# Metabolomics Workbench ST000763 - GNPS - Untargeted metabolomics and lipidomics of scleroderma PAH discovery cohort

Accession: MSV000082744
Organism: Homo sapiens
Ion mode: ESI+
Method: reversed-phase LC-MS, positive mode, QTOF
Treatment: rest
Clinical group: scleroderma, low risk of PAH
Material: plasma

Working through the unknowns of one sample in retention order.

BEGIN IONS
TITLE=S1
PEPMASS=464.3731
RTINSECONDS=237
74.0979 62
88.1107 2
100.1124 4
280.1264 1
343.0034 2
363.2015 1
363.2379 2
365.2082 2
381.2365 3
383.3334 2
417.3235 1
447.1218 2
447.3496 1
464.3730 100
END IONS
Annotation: Ion formula probably C28H50NO4+. This scan alone may not settle the call.

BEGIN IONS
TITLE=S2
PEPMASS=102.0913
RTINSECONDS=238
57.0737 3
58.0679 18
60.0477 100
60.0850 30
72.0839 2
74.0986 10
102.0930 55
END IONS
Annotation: Ion formula probably C5H12NO+.

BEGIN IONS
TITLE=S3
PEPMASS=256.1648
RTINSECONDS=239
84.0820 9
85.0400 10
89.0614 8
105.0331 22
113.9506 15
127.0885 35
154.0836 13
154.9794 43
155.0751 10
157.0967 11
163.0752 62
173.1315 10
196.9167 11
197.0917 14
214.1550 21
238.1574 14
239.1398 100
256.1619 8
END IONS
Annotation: Losses from the precursor: NH3 to 239.1398, C2H2O to 214.1550, C3H9N to 197.0917. Low-mass fragments fit 85.0400 C3H5N2O+.

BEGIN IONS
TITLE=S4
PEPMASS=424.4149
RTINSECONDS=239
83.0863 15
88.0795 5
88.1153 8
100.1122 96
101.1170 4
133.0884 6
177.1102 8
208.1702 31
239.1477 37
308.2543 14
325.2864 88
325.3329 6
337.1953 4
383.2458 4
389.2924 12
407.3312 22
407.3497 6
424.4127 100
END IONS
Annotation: Ion formula probably C27H54NO2+.

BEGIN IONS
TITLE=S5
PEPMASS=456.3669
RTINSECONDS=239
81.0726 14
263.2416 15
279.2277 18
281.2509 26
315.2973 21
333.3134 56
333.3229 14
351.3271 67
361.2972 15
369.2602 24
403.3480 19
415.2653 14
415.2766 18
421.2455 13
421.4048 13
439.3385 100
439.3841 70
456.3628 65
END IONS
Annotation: Not annotated.

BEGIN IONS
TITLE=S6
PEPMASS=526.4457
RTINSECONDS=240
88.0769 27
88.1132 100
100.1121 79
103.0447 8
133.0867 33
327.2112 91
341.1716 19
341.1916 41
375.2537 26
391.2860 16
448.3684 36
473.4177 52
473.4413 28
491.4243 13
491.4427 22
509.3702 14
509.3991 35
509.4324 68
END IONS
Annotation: Low-mass fragments fit 133.0867 C6H13O3+, 100.1121 C6H14N+, 88.1132 C5H14N+. Often a marker: 133.0867 (polyethylene glycol unit); isomers are possible.

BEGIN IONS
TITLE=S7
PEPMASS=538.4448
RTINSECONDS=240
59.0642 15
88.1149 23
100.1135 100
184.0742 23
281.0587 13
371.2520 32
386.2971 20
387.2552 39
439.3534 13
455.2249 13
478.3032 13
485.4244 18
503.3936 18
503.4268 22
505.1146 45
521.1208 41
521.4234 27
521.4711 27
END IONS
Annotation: Reads as siloxane background ion. This scan alone may not settle the call.

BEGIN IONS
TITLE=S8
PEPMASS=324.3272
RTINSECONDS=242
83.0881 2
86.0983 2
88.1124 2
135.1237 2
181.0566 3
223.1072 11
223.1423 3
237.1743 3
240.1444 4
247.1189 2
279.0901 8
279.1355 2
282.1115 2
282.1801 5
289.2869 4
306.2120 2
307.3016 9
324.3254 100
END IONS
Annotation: Losses from the precursor: NH3 to 307.3016. Low-mass fragments fit 88.1124 C5H14N+.

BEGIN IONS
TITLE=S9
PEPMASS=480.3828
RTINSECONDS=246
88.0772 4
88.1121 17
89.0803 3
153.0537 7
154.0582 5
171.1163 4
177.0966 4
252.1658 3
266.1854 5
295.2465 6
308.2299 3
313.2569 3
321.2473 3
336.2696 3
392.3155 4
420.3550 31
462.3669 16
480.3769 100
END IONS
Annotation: Low-mass fragments fit 171.1163 C13H15+, 88.1121 C5H14N+.

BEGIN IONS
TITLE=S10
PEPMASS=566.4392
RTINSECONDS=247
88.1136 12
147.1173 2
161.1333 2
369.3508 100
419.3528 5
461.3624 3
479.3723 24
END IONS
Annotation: Ion C33H60NO6+, likely [M+NH4]+ of C33H56O6; structure open. Likely class: Steroids and steroid derivatives.
Annotated peaks: 479.3723 = C29H51O5+ loss of C4H9NO; 419.3528 = C27H47O3+; 369.3508 = C27H45+
Chance of each structure for C33H56O6 [M+NH4]+: 0.44 cholesteryl galactoside, CC(C)CCCC(C)C1CCC2C3CC=C4CC(OC5OC(CO)C(O)C(O)C5O)CCC4(C)C3CCC12C; 0.09 CC(C)CCCC(C)C1CCC2C3CC=C4CC(OC5C(O)OC(CO)C(O)C5O)CCC4(C)C3CCC12C; 0.05 CCC(C)CCC(C)C1CCC2C3CC=C4CC(OC5OC(CO)C(O)C(O)C5O)CCC4(C)C3CCC12C; 0.42 not listed

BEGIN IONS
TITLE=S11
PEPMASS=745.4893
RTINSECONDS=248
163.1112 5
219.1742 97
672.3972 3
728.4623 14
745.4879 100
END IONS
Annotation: [M+NH4]+ of C44H61N3O6; best candidate, uncertain: CC(C)(C)c1cc(Cn2c(=O)n(Cc3cc(C(C)(C)C)c(O)c(C(C)(C)C)c3)c(=O)n(Cc3cc(C(C)(C)C)c(O)c(C(C)(C)C)c3)c2=O)ccc1O. Likely class: Benzene and substituted derivatives.
Annotated peaks: 745.4879 = C44H65N4O6+ (precursor); 728.4623 = C44H62N3O6+ loss of NH3; 219.1742 = C15H23O+; 163.1112 = C11H15O+
Chance of each structure for C44H61N3O6 [M+NH4]+: 0.67 CC(C)(C)c1cc(Cn2c(=O)n(Cc3cc(C(C)(C)C)c(O)c(C(C)(C)C)c3)c(=O)n(Cc3cc(C(C)(C)C)c(O)c(C(C)(C)C)c3)c2=O)ccc1O; 0.33 not listed

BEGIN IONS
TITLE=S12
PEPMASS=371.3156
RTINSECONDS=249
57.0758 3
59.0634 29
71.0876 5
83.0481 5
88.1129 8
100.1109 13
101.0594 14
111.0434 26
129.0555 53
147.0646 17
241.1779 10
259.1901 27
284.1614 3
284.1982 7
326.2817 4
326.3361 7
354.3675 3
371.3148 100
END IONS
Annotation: [M+H]+ of C22H42O4; best candidate, uncertain: Di(2-ethylhexyl) adipate, CCCCC(CC)COC(=O)CCCCC(=O)OCC(CC)CCCC. Likely class: Fatty Acyls.
Annotated peaks: 371.3148 = C22H43O4+ (precursor); 259.1901 = C14H27O4+; 147.0646 = C6H11O4+; 129.0555 = C6H9O3+; 111.0434 = C6H7O2+; 101.0594 = C5H9O2+; 83.0481 = C5H7O+
Chance of each structure for C22H42O4 [M+H]+: 0.55 Di(2-ethylhexyl) adipate, CCCCC(CC)COC(=O)CCCCC(=O)OCC(CC)CCCC; 0.12 Dioctyl adipate, CCCCCCCCOC(=O)CCCCC(=O)OCCCCCCCC; 0.04 bis(6-methylheptyl) hexanedioate, CC(C)CCCCCOC(=O)CCCCC(=O)OCCCCCC(C)C; 0.29 not listed

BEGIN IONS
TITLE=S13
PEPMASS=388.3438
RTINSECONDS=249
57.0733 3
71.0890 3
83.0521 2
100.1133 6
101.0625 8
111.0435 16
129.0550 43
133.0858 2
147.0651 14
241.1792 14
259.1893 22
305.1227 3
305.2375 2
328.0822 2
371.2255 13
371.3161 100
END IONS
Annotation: [M+NH4]+ of C22H42O4, probably Di(2-ethylhexyl) adipate, CCCCC(CC)COC(=O)CCCCC(=O)OCC(CC)CCCC. Likely class: Fatty Acyls.
Annotated peaks: 371.3161 = C22H43O4+ loss of NH3; 259.1893 = C14H27O4+; 147.0651 = C6H11O4+; 129.0550 = C6H9O3+; 111.0435 = C6H7O2+
Chance of each structure for C22H42O4 [M+NH4]+: 0.84 Di(2-ethylhexyl) adipate, CCCCC(CC)COC(=O)CCCCC(=O)OCC(CC)CCCC; 0.07 Dioctyl adipate, CCCCCCCCOC(=O)CCCCC(=O)OCCCCCCCC; 0.09 not listed

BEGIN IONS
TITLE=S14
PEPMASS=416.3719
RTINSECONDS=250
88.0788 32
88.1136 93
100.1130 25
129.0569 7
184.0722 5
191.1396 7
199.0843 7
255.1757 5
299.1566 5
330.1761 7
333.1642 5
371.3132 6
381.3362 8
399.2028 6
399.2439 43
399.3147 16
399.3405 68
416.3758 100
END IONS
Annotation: Ion formula probably C24H50NO4+. This scan alone may not settle the call.

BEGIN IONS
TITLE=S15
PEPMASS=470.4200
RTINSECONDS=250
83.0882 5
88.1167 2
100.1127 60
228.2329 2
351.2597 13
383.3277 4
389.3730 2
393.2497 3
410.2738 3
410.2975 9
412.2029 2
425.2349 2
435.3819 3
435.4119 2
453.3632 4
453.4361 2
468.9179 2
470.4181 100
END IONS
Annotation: Low-mass fragments fit 100.1127 C6H14N+. Formula candidates: C28H56NO4+ (27% of fragment height).

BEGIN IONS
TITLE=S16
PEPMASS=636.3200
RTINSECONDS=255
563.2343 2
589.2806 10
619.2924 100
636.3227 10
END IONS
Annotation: Losses from the precursor: NH3 to 619.2924. Formula candidates: C39H46ClF3NO+ (100% of fragment height).

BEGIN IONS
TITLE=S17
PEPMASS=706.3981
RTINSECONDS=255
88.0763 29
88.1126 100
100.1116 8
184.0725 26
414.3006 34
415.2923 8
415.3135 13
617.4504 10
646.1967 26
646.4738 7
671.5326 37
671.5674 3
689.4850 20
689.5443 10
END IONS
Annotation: Low-mass fragments fit 100.1116 C6H14N+, 88.1126 C5H14N+, 88.0763 C4H10NO+.

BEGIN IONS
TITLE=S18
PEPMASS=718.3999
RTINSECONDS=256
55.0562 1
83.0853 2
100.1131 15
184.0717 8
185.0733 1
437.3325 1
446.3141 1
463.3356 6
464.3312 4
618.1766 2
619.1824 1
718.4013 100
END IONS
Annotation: Low-mass fragments fit 100.1131 C6H14N+, 83.0853 C6H11+.

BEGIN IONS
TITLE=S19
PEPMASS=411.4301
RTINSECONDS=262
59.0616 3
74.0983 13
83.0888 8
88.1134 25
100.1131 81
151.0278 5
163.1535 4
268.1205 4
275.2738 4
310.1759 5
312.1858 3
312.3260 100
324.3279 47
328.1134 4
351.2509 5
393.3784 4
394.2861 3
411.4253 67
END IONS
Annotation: Low-mass fragments fit 100.1131 C6H14N+. Formula candidates: C26H55N2O+ (40% of fragment height).

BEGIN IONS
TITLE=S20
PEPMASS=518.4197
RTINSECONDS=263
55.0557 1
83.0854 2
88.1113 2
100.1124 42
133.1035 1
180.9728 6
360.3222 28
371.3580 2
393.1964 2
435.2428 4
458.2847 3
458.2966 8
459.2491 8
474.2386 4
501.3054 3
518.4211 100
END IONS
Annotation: Low-mass fragments fit 100.1124 C6H14N+. Formula candidates: C32H56NO4+ (41% of fragment height).

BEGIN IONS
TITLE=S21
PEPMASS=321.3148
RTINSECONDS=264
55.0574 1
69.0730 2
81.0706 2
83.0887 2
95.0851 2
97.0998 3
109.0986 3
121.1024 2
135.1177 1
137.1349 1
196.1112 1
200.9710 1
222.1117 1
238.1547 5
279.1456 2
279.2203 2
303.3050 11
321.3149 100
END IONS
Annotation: Composition C22H41O+; not identified further.

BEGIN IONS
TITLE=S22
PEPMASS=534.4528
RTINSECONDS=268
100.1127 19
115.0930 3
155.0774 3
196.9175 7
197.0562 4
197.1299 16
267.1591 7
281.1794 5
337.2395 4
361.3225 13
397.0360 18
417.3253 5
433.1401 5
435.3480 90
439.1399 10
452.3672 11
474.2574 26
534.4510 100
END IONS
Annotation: Low-mass fragments fit 100.1127 C6H14N+. Formula candidates: C33H60NO4+ (42% of fragment height).

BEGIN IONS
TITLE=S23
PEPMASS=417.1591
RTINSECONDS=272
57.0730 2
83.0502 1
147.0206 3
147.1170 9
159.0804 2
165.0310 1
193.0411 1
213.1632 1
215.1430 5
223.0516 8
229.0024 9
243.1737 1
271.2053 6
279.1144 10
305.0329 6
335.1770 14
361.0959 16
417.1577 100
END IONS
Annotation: [M+H]+ of C19H30O6P2; best candidate, uncertain: CC(C)(C)c1ccc(OP2OCC3(COP(O)OC3)CO2)c(C(C)(C)C)c1. Likely class: Benzene and substituted derivatives.
Annotated peaks: 417.1577 = C19H31O6P2+ (precursor); 361.0959 = C15H23O6P2+ loss of C4H8; 335.1770 = C19H28O3P+ loss of H3O3P; 305.0329 = C11H15O6P2+; 279.1144 = C15H20O3P+; 243.1737 = C17H23O+; 229.0024 = C5H11O6P2+; 223.0516 = C11H12O3P+; 215.1430 = C15H19O+; 213.1632 = C16H21+; 159.0804 = C11H11O+; 147.1170 = C11H15+; 147.0206 = C5H8O3P+; 83.0502 = C5H7O+
Chance of each structure for C19H30O6P2 [M+H]+: 0.60 CC(C)(C)c1ccc(OP2OCC3(COP(O)OC3)CO2)c(C(C)(C)C)c1; 0.40 not listed

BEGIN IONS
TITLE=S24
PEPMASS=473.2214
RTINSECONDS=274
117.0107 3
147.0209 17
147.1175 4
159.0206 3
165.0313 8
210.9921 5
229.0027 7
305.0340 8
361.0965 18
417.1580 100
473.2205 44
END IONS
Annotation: Losses from the precursor: C4H8 to 417.1580. Formula candidates: C23H39O6P2+ (97% of fragment height).

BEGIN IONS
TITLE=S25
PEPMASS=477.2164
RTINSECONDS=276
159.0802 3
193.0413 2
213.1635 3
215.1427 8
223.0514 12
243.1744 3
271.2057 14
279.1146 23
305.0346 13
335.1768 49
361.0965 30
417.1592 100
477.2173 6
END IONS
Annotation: Formula candidates: C29H34O4P+ (96% of fragment height); C31H29N2O3+ (89% of fragment height). If right, neutral C29H33O4P, [M+H]+. Under C29H34O4P+: fragment formulas: 417.1592 C26H26O3P+, 361.0965 C22H18O3P+, 335.1768 C19H28O3P+, 305.0346 C18H10O3P+, 279.1146 C15H20O3P+, 271.2057 C19H27O+, 223.0514 C11H12O3P+, 215.1427 C15H19O+.
